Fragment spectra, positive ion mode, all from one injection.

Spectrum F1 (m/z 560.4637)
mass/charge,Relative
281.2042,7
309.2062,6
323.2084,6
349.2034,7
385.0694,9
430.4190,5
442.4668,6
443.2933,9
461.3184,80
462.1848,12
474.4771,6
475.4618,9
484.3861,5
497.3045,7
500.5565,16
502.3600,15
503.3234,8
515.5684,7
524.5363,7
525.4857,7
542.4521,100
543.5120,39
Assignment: Ion formula probably C35H62NO4+. Observed at 4745 s.

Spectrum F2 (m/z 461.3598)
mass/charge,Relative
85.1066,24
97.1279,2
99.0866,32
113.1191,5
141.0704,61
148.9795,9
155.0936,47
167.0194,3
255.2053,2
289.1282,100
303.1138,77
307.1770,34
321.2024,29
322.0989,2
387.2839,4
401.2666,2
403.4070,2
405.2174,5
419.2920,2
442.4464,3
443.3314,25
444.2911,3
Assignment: Composition C29H49O4+; not identified further. A better scan would help confirm this. Some main peaks are unassigned, so the spectrum may be mixed. Observed at 4680 s.

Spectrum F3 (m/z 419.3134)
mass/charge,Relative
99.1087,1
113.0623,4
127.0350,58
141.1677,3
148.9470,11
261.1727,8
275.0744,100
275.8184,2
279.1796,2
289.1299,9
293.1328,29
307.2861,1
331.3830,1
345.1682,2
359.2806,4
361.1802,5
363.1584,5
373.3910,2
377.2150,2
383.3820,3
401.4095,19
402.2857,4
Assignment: Ion formula probably C26H43O4+. A better scan would help confirm this. Some main peaks are unassigned, so the spectrum may be mixed. Observed at 4742 s.

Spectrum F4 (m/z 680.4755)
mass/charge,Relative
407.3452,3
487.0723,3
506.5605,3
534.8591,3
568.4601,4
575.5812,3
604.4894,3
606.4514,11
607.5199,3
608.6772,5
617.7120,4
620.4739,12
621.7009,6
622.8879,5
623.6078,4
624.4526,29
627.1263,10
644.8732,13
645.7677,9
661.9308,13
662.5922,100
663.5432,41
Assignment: Ion formula probably C42H67NO4P+. This ion alone may not settle the call. Some main peaks are unassigned, so the spectrum may be mixed. Observed at 4799 s.

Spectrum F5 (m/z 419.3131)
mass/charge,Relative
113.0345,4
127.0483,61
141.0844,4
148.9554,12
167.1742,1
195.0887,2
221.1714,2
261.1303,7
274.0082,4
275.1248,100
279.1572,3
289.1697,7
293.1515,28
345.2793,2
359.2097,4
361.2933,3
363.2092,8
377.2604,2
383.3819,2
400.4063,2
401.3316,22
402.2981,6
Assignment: Composition C26H43O4+; not identified further. A better scan would help confirm this. Some main peaks are unassigned, so the spectrum may be mixed. Observed at 4681 s.

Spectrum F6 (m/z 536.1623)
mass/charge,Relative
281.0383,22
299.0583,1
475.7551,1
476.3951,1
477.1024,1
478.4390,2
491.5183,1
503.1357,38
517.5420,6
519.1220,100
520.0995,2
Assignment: Likely siloxane background ion. A better scan would help confirm this. Confidence 0.93. Observed at 4780 s.

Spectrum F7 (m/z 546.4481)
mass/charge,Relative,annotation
141.1049,1,
281.2137,2,
289.1138,1,
446.1085,2,
447.3975,100,C33H51+ (CH9NO4 lost)
448.2026,2,
468.4467,1,
472.0257,2,
483.4300,2,
488.4288,3,
490.5232,1,
501.4648,2,
502.2700,1,
504.4754,1,
510.3487,2,
511.3395,1,
518.5331,1,
527.7649,2,
528.5065,9,
529.3959,15,
538.0547,2,
Assignment: Ion formula probably C34H60NO4+. A better scan would help confirm this. Confidence 0.72. Observed at 4694 s.

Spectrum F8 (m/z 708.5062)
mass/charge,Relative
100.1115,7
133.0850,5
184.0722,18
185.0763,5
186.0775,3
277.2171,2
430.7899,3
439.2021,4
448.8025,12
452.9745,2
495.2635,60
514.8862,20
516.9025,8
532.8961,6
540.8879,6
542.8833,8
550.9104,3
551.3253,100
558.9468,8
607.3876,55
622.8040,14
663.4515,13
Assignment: Losses from the precursor: C2H7N to 663.4515. Small ions: 100.1115 C6H14N+. No formula scored well. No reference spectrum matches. Observed at 4782 s.

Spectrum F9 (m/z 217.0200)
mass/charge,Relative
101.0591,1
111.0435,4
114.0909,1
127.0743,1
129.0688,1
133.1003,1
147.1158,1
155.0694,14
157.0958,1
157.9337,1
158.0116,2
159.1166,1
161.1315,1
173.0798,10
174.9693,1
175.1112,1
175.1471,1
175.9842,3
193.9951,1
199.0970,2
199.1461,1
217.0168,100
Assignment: No formula scored well. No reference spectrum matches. Observed at 4780 s.

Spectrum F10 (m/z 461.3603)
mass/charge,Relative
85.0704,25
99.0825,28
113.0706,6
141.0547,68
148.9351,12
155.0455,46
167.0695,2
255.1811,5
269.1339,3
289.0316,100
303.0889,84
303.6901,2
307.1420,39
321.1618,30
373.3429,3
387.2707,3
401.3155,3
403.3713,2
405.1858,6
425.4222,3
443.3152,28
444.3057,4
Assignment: Ion formula probably C29H49O4+. A better scan would help confirm this. Some main peaks are unassigned, so the spectrum may be mixed. Observed at 4803 s.

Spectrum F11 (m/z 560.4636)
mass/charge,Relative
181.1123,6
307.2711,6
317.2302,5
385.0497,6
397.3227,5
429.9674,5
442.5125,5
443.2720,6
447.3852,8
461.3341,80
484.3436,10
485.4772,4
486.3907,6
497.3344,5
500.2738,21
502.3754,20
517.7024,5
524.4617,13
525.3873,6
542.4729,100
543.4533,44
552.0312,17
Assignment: Ion formula probably C35H62NO4+. A better scan would help confirm this. Some main peaks are unassigned, so the spectrum may be mixed. Observed at 4683 s.

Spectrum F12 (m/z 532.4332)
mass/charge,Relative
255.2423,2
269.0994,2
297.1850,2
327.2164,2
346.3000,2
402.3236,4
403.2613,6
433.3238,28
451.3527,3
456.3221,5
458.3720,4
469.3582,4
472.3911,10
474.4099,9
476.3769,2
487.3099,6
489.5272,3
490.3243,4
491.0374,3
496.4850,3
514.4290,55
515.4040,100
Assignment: Ion formula probably C33H58NO4+. Observed at 4701 s.

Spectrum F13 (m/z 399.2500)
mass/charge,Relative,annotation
95.0853,5,C7H11+
98.9837,21,H4O4P+
100.1116,8,
101.0593,13,C5H9O2+
101.0956,22,C6H13O+
109.1009,7,C8H13+
111.0435,19,C6H7O2+
123.0410,8,
124.9992,9,C2H6O4P+
129.0540,10,C6H9O3+
143.0097,31,C2H8O5P+
181.0826,5,
193.0829,6,
199.0718,100,C6H16O5P+
213.0525,6,
243.0975,5,C8H20O6P+ (C10H20O lost)
255.1183,5,
267.1183,14,
296.2916,7,
299.1596,11,C12H28O6P+ (C6H12O lost)
343.0695,5,
381.3154,8,
Assignment: [M+H]+ of C18H39O7P; probably Tri(butoxyethyl)phosphate, CCCCOCCOP(=O)(OCCOCCCC)OCCOCCCC or a near isomer. Class: Organic phosphoric acids and derivatives. Confidence 0.85. Observed at 4736 s.
Possible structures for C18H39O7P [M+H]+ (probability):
- 40% Tri(butoxyethyl)phosphate, CCCCOCCOP(=O)(OCCOCCCC)OCCOCCCC
- 60% not listed

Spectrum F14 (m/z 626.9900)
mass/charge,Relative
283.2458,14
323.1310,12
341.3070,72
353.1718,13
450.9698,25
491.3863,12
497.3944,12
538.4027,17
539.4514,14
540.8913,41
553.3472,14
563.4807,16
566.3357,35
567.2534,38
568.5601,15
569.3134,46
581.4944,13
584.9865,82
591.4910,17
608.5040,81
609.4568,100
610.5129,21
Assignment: Likely inorganic or metal-containing ion. A better scan would help confirm this. Confidence 0.78. Observed at 4797 s.

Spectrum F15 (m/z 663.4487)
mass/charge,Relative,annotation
427.0614,2,
439.2011,14,C26H32O4P+
495.2633,100,C30H40O4P+ (C12H24 lost)
551.3254,64,C34H48O4P+ (C8H16 lost)
607.3884,14,C38H56O4P+ (C4H8 lost)
663.4553,2,precursor
Assignment: Likely Tris(2,4-di-tert-butylphenyl)phosphate, CC(C)(C)c1ccc(OP(=O)(Oc2ccc(C(C)(C)C)cc2C(C)(C)C)Oc2ccc(C(C)(C)C)cc2C(C)(C)C)c(C(C)(C)C)c1 (C42H63O4P, [M+H]+). Class: Organic phosphoric acids and derivatives. Confidence 0.80. Observed at 4725 s.
Possible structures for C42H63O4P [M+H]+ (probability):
- 80% Tris(2,4-di-tert-butylphenyl)phosphate, CC(C)(C)c1ccc(OP(=O)(Oc2ccc(C(C)(C)C)cc2C(C)(C)C)Oc2ccc(C(C)(C)C)cc2C(C)(C)C)c(C(C)(C)C)c1
- 4% tris(3,5-ditert-butylphenyl) phosphate, CC(C)(C)c1cc(OP(=O)(Oc2cc(C(C)(C)C)cc(C(C)(C)C)c2)Oc2cc(C(C)(C)C)cc(C(C)(C)C)c2)cc(C(C)(C)C)c1
- 16% not listed

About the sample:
Source: Mus musculus
Mass spectrometer: LTQ Orbitrap Velos
Material: lung
Time: 2 days
Method: lipidomics LC-MS/MS positive mode, LTQ Orbitrap Velos
Project: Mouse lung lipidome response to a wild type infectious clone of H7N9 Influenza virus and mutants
Keywords: omics, lipidomics, H7N9
